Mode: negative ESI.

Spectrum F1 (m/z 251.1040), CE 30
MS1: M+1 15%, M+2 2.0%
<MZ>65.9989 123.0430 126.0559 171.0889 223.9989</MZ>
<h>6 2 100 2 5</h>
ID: Ion formula probably C12H15N2O4-. (p = 0.51). RT 37 s.
Fragment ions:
m/z 126.0559 C6H8NO2-
m/z 65.9989 C3NO-

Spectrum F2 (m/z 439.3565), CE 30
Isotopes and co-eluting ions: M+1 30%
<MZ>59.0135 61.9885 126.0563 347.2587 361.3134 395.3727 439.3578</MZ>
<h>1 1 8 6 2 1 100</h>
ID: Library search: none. Formula: undetermined. By mass alone: 126.0563 C6H8NO2-, 59.0135 C2H3O2-. RT 37 s.

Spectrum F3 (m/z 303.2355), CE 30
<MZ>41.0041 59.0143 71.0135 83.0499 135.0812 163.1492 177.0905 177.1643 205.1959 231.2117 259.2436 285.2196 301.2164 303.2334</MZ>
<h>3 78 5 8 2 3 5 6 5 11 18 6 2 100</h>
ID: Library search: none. Formula candidates: C17H35O2S-, score 0.11. By mass alone: 71.0135 C3H3O2-, 59.0143 C2H3O2-. RT 37 s.

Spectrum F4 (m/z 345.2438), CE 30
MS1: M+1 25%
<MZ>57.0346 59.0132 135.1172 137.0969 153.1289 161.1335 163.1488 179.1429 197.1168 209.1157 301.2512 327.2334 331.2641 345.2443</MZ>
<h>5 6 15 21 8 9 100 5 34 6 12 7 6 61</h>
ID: Tentatively the lipid FA 22:5;O (C22H34O3, [M-H]-). (p = 0.52). RT 38 s.
Fragment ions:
m/z 345.2443 C22H33O3- precursor
m/z 327.2334 C22H31O2- (loss of H2O)
m/z 163.1488 C12H19-
m/z 161.1335 C12H17-
m/z 153.1289 C10H17O-
m/z 137.0969 C9H13O-
m/z 135.1172 C10H15-
m/z 59.0132 C2H3O2-
m/z 57.0346 C3H5O-

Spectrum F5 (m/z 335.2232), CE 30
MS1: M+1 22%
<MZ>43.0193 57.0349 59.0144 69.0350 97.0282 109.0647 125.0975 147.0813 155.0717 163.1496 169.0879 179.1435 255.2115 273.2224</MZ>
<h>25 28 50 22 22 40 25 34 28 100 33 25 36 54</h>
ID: Tentatively the lipid FA 20:4;O2 (C20H32O4, [M-H]-). (p = 0.54). RT 38 s.
Fragment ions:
m/z 273.2224 C19H29O- (loss of CH2O3)
m/z 255.2115 C19H27- (loss of CH4O4)
m/z 179.1435 C12H19O-
m/z 169.0879 C9H13O3-
m/z 163.1496 C12H19-
m/z 155.0717 C8H11O3-
m/z 147.0813 C10H11O-
m/z 125.0975 C8H13O-
m/z 69.0350 C4H5O-
m/z 59.0144 C2H3O2-
m/z 57.0349 C3H5O-
m/z 43.0193 C2H3O-

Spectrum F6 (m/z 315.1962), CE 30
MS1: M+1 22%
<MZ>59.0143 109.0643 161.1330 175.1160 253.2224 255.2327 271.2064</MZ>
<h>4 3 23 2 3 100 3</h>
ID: Composition C20H27O3-; not identified further. Another ion of the same compound would help confirm this. Much of the strong signal is not assigned to this ion. RT 39 s.

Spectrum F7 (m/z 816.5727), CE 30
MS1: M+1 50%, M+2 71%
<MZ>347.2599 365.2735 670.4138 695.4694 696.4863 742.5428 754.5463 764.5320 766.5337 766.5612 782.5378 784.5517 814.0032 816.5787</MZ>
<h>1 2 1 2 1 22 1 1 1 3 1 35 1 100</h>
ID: Tentatively the lipid PC 34:2 (C42H80NO8P, [M+CH3COO]-). (p = 0.51). RT 40 s.
Fragment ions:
m/z 816.5787 C44H83NO10P- precursor
m/z 784.5517 C43H79NO9P- (loss of CH4O)
m/z 766.5612 C40H81NO10P- (loss of C4H2)
m/z 742.5428 C41H77NO8P- (loss of C3H6O2)

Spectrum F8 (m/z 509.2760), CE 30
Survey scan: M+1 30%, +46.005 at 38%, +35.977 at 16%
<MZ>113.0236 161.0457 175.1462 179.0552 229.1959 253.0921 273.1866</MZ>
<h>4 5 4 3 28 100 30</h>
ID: Probably MGMG 18:5, C27H42O9, as [M-H]-. (p = 0.80). RT 41 s.
Fragment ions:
m/z 273.1866 C18H25O2-
m/z 253.0921 C9H17O8-
m/z 229.1959 C17H25-
m/z 161.0457 C6H9O5-

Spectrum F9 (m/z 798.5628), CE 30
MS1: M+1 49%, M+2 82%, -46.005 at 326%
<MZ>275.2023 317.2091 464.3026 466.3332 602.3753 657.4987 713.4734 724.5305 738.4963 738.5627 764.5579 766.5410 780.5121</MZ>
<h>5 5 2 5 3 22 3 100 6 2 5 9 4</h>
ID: Composition C44H81NO9P-; not identified further. Class: Glycerophospholipids. A better scan would help confirm this. (p = 0.95). RT 41 s.
Fragment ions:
m/z 766.5410 C43H77NO8P- (loss of CH4O)
m/z 724.5305 C41H75NO7P- (loss of C3H6O2)
m/z 657.4987 C41H70O4P-
m/z 275.2023 C18H27O2-

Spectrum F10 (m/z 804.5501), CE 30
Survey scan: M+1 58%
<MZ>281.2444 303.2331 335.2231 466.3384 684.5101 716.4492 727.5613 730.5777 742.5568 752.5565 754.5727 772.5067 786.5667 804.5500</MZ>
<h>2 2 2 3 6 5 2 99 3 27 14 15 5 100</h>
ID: Ion formula probably C46H79NO8P-. RT 41 s.

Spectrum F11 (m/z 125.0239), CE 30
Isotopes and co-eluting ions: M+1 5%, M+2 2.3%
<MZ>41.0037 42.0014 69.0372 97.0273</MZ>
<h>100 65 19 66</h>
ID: Ion formula probably C6H5O3-. RT 41 s.

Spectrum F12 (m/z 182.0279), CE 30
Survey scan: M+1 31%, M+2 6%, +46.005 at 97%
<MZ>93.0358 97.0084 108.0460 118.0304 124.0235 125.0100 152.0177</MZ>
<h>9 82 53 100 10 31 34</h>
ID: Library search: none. Formula: undetermined. Mass differences fit CH2O to 152.0177. By mass alone: 108.0460 C6H6NO-. RT 43 s.

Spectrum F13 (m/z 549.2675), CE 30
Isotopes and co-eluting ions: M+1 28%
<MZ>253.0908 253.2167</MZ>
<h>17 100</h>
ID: Likely 1,3,5-tris(6-isocyanatohexyl)-1,3,5-triazin-2,4,6-trione, O=C=NCCCCCCn1c(=O)n(CCCCCCN=C=O)c(=O)n(CCCCCCN=C=O)c1=O (C24H36N6O6, [M+HCOO]-). (p = 0.76). RT 43 s.
Fragment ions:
m/z 253.2167 C16H29O2-

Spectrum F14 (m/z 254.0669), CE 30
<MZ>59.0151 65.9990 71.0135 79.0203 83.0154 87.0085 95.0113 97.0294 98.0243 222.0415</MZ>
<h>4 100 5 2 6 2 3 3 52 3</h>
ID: Ion formula probably C11H12NO6-. (p = 0.80) The spectrum may be mixed. RT 44 s.
Fragment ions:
m/z 98.0243 C4H4NO2-
m/z 71.0135 C3H3O2-
m/z 65.9990 C3NO-

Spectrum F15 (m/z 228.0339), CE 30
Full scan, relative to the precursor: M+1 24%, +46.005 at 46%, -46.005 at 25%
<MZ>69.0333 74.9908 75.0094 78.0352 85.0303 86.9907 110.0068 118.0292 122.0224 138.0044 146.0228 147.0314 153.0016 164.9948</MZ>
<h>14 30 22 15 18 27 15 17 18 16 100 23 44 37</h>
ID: Composition C9H10NO4S-; not identified further. A better scan would help confirm this. (p = 0.94). RT 45 s.
Fragment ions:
m/z 153.0016 C7H5O2S- (loss of C2H5NO2)
m/z 118.0292 C7H4NO-
m/z 110.0068 C5H4NS-
m/z 86.9907 C3H3OS-
m/z 85.0303 C4H5O2-
m/z 78.0352 C5H4N-
m/z 75.0094 C2H3O3-
m/z 74.9908 C2H3OS-

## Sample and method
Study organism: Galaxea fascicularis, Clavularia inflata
Mass spectrometer: ABI Sciex 6600 TripleTOF
Preparation in this study: Frozen holobiont ground, extracted with methanol/acetonitrile/water (2:2:1), dried, reconstituted in acetonitrile/water; HILIC (BEH Amide) LC-MS/MS on TripleTOF 6600, IDA, positive and negative modes.
Study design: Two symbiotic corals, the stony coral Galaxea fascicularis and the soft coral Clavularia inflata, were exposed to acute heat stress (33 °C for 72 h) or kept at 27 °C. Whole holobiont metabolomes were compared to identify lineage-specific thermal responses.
Sample metadata: method: HILIC, negative mode; time: 72 h; treatment: control (27 °C); material: whole coral holobiont
Project: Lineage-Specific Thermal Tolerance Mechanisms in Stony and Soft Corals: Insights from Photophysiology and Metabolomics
